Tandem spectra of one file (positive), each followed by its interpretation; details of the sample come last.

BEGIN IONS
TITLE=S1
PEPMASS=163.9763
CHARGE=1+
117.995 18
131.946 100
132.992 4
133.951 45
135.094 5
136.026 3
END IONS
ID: Likely inorganic or metal-containing ion. This scan alone may not settle the call. (p = 0.77). Observed at 16.3 min.

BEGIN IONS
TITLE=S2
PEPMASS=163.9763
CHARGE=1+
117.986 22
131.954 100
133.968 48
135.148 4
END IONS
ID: Likely inorganic or metal-containing ion. This scan alone may not settle the call. (p = 0.75). Observed at 16.8 min.

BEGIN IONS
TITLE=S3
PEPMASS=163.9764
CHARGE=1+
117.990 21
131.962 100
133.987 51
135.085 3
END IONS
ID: Likely inorganic or metal-containing ion. This scan alone may not settle the call. (p = 0.71). Observed at 17.4 min.

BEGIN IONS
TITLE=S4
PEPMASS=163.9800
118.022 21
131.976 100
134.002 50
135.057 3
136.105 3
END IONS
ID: Likely inorganic or metal-containing ion. This scan alone may not settle the call. (p = 0.78). Observed at 17.7 min.

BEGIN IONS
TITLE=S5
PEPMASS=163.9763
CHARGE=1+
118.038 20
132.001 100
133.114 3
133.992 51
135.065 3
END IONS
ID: Likely inorganic or metal-containing ion. This scan alone may not settle the call. (p = 0.71). Observed at 18.0 min.

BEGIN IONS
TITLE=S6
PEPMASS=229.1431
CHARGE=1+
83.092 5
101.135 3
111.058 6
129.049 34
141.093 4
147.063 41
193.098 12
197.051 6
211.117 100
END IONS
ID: Ion formula C12H21O4+; adduct and structure open. This scan alone may not settle the call. Some main peaks are unassigned, so the spectrum may be mixed. Observed at 18.5 min.

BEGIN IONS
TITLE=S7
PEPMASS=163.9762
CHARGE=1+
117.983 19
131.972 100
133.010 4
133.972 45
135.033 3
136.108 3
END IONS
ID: Likely inorganic or metal-containing ion. This scan alone may not settle the call. (p = 0.75). Observed at 18.6 min.

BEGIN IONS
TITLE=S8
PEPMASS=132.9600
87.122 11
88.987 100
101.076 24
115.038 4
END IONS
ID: Likely inorganic or metal-containing ion. This scan alone may not settle the call. (p = 0.78). Observed at 18.9 min.

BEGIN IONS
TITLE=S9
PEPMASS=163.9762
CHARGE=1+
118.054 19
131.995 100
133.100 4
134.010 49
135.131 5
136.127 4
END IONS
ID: Likely inorganic or metal-containing ion. This scan alone may not settle the call. (p = 0.76). Observed at 19.1 min.

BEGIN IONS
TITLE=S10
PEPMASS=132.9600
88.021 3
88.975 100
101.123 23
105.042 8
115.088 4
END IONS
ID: Likely inorganic or metal-containing ion. This scan alone may not settle the call. (p = 0.78). Observed at 19.2 min.

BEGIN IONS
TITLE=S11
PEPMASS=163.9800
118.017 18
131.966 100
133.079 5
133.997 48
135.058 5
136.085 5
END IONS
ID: Likely inorganic or metal-containing ion. This scan alone may not settle the call. (p = 0.78). Observed at 19.2 min.

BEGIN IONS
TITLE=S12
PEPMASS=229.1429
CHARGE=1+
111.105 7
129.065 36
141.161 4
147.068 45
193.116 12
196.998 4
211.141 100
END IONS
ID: Ion formula probably C12H21O4+. This scan alone may not settle the call. Some main peaks are unassigned, so the spectrum may be mixed. Observed at 19.4 min.

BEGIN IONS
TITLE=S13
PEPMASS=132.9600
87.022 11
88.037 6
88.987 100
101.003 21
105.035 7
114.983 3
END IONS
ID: Likely inorganic or metal-containing ion. This scan alone may not settle the call. (p = 0.78). Observed at 19.8 min.

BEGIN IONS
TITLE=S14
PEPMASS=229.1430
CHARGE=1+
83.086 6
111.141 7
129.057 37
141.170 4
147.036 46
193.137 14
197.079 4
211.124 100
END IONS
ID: Ion formula probably C12H21O4+. This scan alone may not settle the call. Some main peaks are unassigned, so the spectrum may be mixed. Observed at 19.9 min.

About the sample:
MS platform: LTQ Orbitrap Velos (Thermo Scientific)
Study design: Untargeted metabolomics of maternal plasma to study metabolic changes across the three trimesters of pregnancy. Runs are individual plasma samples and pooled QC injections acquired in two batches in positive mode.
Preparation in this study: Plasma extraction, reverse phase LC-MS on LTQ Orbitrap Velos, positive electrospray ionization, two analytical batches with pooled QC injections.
Sample: run type: pooled QC
Study: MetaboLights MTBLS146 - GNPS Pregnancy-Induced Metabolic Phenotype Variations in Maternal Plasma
